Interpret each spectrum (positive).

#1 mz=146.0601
146.0601   100 C9H8NO+ (precursor), 128.0503   21 C9H6N+ (H2O lost), 118.0674   4, 122.0185   3, 140.0337   2, 137.8928   1, 137.9212   1, 143.0311   1, 113.0904   1, 127.0344   1, 129.0568   1, 91.0558   1, 127.9424   1, 109.1030   1, 119.0564   1, 117.0517   1
Ion formula C9H8NO+; adduct and structure open. A better scan would help confirm this. (p = 0.95). Elutes at 129 s.

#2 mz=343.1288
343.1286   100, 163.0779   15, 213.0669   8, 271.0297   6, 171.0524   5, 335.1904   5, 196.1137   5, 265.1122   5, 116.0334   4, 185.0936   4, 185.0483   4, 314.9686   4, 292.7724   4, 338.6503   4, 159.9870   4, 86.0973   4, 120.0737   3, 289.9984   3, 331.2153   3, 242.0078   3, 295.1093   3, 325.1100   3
Ion formula probably C18H19N2O5+. A better scan would help confirm this. Elutes at 134 s.

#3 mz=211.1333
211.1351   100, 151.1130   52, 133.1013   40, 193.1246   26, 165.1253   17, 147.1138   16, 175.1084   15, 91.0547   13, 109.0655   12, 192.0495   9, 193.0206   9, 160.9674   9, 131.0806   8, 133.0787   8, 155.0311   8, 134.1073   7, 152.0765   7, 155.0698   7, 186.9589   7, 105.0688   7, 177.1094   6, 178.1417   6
Precursor loses C4H8 to 155.0698, C2H4O2 to 151.1130. Fragments with one fitting formula: 133.1013 C10H13+, 109.0655 C7H9O+, 91.0547 C7H7+. Commonly read as 91.0547 (benzyl or tropylium), though other structures fit. Elutes at 137 s.

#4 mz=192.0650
146.0600   100 C9H8NO+ (CH2O2 lost), 174.0545   34 C10H8NO2+ (H2O lost), 192.0642   19 C10H10NO3+ (precursor), 147.0628   9, 128.0496   7 C9H6N+ (CH2O2 + H2O lost), 132.0437   4, 175.0587   3
Likely (2-oxo-2,3-dihydro-1H-indol-3-yl)acetic acid, O=C(O)CC1C(O)=Nc2ccccc21 (C10H9NO3, [M+H]+). Class: Indoles and derivatives. (p = 0.78). Elutes at 130 s.
Ranked candidates for C10H9NO3 [M+H]+: (2-oxo-2,3-dihydro-1H-indol-3-yl)acetic acid, O=C(O)CC1C(O)=Nc2ccccc21 (0.78); 4-hydroxy-1,2-dihydroquinoline-2-carboxylic acid, O=C(O)C1C=C(O)c2ccccc2N1 (0.03); something else (0.19)

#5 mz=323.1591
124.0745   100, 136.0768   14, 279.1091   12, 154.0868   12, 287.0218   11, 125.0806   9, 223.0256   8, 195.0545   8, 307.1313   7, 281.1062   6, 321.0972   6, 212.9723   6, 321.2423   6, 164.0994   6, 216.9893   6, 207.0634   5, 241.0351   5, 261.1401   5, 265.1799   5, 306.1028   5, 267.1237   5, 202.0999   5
Ion formula probably C16H23N2O5+. A better scan would help confirm this. Elutes at 141 s.

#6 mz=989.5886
495.2987   100, 496.2962   36 C32H38N3O2+, 466.2659   15 C22H36N5O6+, 497.3010   8, 556.2260   4 C35H30N3O4+, 599.0221   4, 117.1028   4, 132.9826   4, 450.2130   4, 510.0360   4, 669.5307   4, 156.0658   4, 271.0933   4, 758.1554   4, 463.2291   4, 633.5968   4, 946.7767   3, 817.9729   3
C56H77N8O8+; most likely C28H38N4O4 as [2M+H]+. No structure assigned. Another ion of the same compound would help confirm this. (p = 0.76). Elutes at 141 s.

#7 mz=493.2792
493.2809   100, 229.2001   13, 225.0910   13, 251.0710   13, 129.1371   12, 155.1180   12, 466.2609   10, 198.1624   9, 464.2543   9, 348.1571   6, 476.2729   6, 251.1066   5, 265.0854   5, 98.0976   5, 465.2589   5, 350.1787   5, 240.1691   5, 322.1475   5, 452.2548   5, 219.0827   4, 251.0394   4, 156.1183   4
Ion formula probably C28H37N4O4+. A better scan would help confirm this. Elutes at 145 s.

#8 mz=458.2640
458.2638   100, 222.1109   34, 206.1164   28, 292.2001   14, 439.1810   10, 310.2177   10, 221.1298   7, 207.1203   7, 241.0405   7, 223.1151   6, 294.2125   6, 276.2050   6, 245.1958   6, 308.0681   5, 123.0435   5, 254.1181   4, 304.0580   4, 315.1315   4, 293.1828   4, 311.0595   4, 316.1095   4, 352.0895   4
Ion formula C25H36N3O5+; adduct and structure open. A better scan would help confirm this. Elutes at 144 s.

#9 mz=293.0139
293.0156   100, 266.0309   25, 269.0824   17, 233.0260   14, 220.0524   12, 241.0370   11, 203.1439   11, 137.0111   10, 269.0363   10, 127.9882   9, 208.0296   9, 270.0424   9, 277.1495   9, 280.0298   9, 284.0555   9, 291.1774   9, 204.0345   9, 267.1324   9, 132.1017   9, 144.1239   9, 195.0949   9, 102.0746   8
No annotation. Elutes at 131 s.

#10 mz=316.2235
185.1273   100, 86.0972   97 C5H12N+, 157.1329   74 C8H17N2O+, 149.0601   63 C9H9O2+, 132.1012   47 C6H14NO2+, 158.1376   13, 143.0731   9, 82.9453   8, 296.0626   8, 246.0408   7, 299.0274   7, 199.1795   7, 295.0795   7, 160.0753   7 C10H10NO+, 245.1793   7, 210.0615   7, 265.0568   7, 228.0802   6, 305.9703   6, 197.0101   6, 159.0613   5, 183.1082   5
C15H30N3O4+; most likely C15H29N3O4 as [M+H]+. No structure assigned. A better scan would help confirm this. (p = 0.90). Elutes at 152 s.
Ranked candidates for C15H29N3O4 [M+H]+: Ala-Leu-Leu, CC(C)CC(NC(=O)C(CC(C)C)NC(=O)C(C)N)C(=O)O (0.10); Ala-Leu-Ile, CCC(C)C(NC(=O)C(CC(C)C)NC(=O)C(C)N)C(=O)O (0.04); Ala-Ile-Ile, CCC(C)C(NC(=O)C(NC(=O)C(C)N)C(C)CC)C(=O)O (0.03); Ala-Ile-Leu, CCC(C)C(NC(=O)C(C)N)C(=O)NC(CC(C)C)C(=O)O (0.03); something else (0.80)

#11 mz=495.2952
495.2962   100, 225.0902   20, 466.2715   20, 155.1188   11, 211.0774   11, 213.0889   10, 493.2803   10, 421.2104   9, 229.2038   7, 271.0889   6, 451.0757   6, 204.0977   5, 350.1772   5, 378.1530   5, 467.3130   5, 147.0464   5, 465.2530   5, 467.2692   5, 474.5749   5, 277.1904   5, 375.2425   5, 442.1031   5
Ion formula C28H39N4O4+; adduct and structure open. A better scan would help confirm this. Elutes at 136 s.

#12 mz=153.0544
107.0500   100 C7H7O+ (CH2O2 lost), 108.0534   20, 150.0403   15, 151.0390   13, 129.9738   6, 143.0621   5, 134.9400   5
C8H9O3+; most likely C8H8O3 as [M+H]+. No structure assigned. (p = 0.86). Elutes at 85 s.
Ranked candidates for C8H8O3 [M+H]+: 2-Hydroxyphenylacetic acid, O=C(O)Cc1ccccc1O (0.30); something else (0.70)

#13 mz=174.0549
146.0605   100 C9H8NO+ (CO lost), 132.0414   18, 150.0154   15, 147.0620   10, 128.0418   7, 143.0573   7, 122.0221   5, 79.0218   5, 104.0086   5, 150.9901   4, 131.0854   4, 131.9994   4, 149.9376   4, 80.9901   3, 112.9911   3
C10H8NO2+; most likely C10H7NO2 as [M+H]+. No structure assigned. A better scan would help confirm this. (p = 0.92). Elutes at 128 s.
Ranked candidates for C10H7NO2 [M+H]+: 2-quinolinecarboxylic acid, O=C(O)c1ccc2ccccc2n1 (0.44); something else (0.56)

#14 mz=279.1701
120.0805   100 C8H10N+, 279.1726   30 C15H23N2O3+ (precursor), 121.0846   10, 86.0963   6 C5H12N+, 233.1654   5 C14H21N2O+ (CH2O2 lost), 87.1008   3, 103.0499   3
Tentatively Phenylalanylisoleucine, CCC(C)C(NC(=O)C(N)Cc1ccccc1)C(=O)O or a related isomer (C15H22N2O3, [M+H]+). Class: Carboxylic acids and derivatives. A better scan would help confirm this. (p = 0.54). Elutes at 150 s.
Ranked candidates for C15H22N2O3 [M+H]+: H-Phe-Leu-OH, CC(C)CC(NC(=O)C(N)Cc1ccccc1)C(=O)O (0.08); Phenylalanylisoleucine, CCC(C)C(NC(=O)C(N)Cc1ccccc1)C(=O)O (0.04); something else (0.88)

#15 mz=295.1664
136.0757   100 C8H10NO+, 295.1621   42 C15H23N2O4+ (precursor), 150.0790   17 C8H10N2O+•, 278.1405   15, 86.0967   12 C5H12N+, 137.0865   12, 276.0997   9, 288.9472   8, 293.1611   8, 244.1287   8, 119.0478   7, 187.9848   7, 230.1270   7, 169.0856   7 C9H13O3+, 265.9935   6, 229.0344   6, 233.0256   6, 234.9900   6, 131.1094   6, 147.0510   6, 252.0356   6, 84.9587   5
Tentatively H-Tyr-Leu-OH, CC(C)CC(NC(=O)C(N)Cc1ccc(O)cc1)C(=O)O or a related isomer (C15H22N2O4, [M+H]+). Class: Carboxylic acids and derivatives. (p = 0.54). Elutes at 109 s.
Ranked candidates for C15H22N2O4 [M+H]+: H-Tyr-Leu-OH, CC(C)CC(NC(=O)C(N)Cc1ccc(O)cc1)C(=O)O (0.10); something else (0.90)

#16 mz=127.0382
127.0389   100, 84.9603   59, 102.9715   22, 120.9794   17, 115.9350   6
Likely inorganic or metal-containing ion. A better scan would help confirm this. (p = 0.78). Elutes at 99 s.

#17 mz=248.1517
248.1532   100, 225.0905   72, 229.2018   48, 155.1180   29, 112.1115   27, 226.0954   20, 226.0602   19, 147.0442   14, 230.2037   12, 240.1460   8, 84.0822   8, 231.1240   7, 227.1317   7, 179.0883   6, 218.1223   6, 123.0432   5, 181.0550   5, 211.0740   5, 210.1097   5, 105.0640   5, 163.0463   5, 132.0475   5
Fragments with one fitting formula: 155.1180 C8H15N2O+, 112.1115 C7H14N+. Elutes at 137 s.

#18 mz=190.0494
162.0547   100 C9H8NO2+ (CO lost), 163.0602   24, 190.0509   14 C10H8NO3+ (precursor), 134.0606   11 C8H8NO+ (C2O2 lost), 167.9719   7, 179.0364   5, 148.0361   4, 170.9550   4, 162.0056   4, 149.0450   4, 116.0499   4, 167.0160   4, 165.9832   3
C10H8NO3+; most likely C10H7NO3 as [M+H]+. No structure assigned. A better scan would help confirm this. (p = 0.80). Elutes at 91 s.
Ranked candidates for C10H7NO3 [M+H]+: Kynurenic acid, O=C(O)c1cc(=O)c2ccccc2[nH]1 (0.12); something else (0.88)

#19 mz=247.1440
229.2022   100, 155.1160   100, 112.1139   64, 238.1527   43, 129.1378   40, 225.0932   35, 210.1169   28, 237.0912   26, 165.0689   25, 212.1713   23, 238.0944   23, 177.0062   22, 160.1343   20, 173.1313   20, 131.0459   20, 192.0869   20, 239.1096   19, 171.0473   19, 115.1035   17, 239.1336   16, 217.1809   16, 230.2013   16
Ion formula probably C14H19N2O2+. A better scan would help confirm this. Much of the strong signal is not assigned to this ion. Elutes at 146 s.

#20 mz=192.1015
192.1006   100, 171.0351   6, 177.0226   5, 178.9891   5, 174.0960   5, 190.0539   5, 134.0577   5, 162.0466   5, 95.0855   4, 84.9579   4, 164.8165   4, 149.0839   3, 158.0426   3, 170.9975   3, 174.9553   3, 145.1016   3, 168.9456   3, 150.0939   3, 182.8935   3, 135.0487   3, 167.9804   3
Ion formula C11H14NO2+; adduct and structure open. A better scan would help confirm this. Elutes at 123 s.

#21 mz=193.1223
133.1013   100 C10H13+ (C2H4O2 lost), 193.1230   79 C12H17O2+ (precursor), 146.0611   27, 147.1166   27 C11H15+ (CH2O2 lost), 105.0686   22, 135.0435   21 C8H7O2+ (C4H10 lost), 134.1057   21, 131.0849   15 C10H11+ (C2H6O2 lost), 86.1005   12, 137.0556   12, 173.0583   11, 120.0971   11, 91.0546   10 C7H7+, 175.1159   9, 151.9487   8, 187.9984   8, 128.0443   8, 149.1058   8, 170.9711   7, 130.0735   6, 164.0709   6, 176.0676   6
C12H17O2+; most likely C12H16O2 as [M+H]+. No structure assigned. (p = 0.80). Elutes at 138 s.
Ranked candidates for C12H16O2 [M+H]+: Dimethylbenzylcarbinyl acetate, CC(=O)OC(C)(C)Cc1ccccc1 (0.24); 2-(8-tricyclo[5.2.1.02,6]dec-3-enyl)acetic acid, O=C(O)CC1CC2CC1C1CC=CC21 (0.12); 1,3-dimethyltricyclo[4.3.1.03,7]decane-2,5-dione, CC12CCC3C(C1)C(=O)CC3(C)C2=O (0.07); 4-oxatetracyclo[6.3.1.16,10.01,5]tridecan-3-one, O=C1CC23CC4CC(CC(C4)C2O1)C3 (0.04); something else (0.53)

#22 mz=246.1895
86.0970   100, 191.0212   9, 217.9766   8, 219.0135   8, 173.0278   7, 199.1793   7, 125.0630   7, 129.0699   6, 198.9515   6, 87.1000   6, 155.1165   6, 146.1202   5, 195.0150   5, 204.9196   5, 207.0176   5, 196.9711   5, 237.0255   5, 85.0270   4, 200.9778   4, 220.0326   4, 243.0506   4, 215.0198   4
Fragments with one fitting formula: 86.0970 C5H12N+. Commonly read as 86.0970 (leucine or isoleucine immonium), though other structures fit. Elutes at 118 s.

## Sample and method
Organism or sample type: Homo sapiens
MS platform: impact
Extract: ethanol-water (9:1)
Clinical group: healthy
Material: feces
Time: day 12
Method: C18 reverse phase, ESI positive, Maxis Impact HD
Project: Malawi Legume Study
Repository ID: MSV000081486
